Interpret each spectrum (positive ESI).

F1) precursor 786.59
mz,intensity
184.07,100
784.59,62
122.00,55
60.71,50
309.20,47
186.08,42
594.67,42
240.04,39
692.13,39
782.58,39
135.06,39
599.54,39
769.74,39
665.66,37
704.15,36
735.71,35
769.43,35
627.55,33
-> Tentative composition C44H85NO8P+. This scan alone may not settle the call. Eluted at 48.5 min.

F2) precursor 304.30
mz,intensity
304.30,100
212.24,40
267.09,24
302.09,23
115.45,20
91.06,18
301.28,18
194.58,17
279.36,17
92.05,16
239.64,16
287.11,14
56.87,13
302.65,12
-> Tentative composition C21H38N+. This scan alone may not settle the call. Eluted at 42.2 min.

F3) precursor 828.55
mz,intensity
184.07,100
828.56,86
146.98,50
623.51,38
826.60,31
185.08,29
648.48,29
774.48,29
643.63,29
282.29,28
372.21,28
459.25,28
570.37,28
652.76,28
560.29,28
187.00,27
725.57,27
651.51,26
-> Tentative composition C48H79NO8P+. The call may need more than this one scan. Eluted at 37.0 min.

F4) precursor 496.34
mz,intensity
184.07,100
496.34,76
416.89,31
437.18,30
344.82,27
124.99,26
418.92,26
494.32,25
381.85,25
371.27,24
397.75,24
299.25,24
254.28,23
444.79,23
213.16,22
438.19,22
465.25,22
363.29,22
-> The ion is C24H51NO7P+. This scan alone may not settle the call. Eluted at 33.1 min.

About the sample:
Organism or sample type: Mus musculus
Mass spectrometer: maXis
Material: intestine
Project: Autism MIA mouse model 20140808
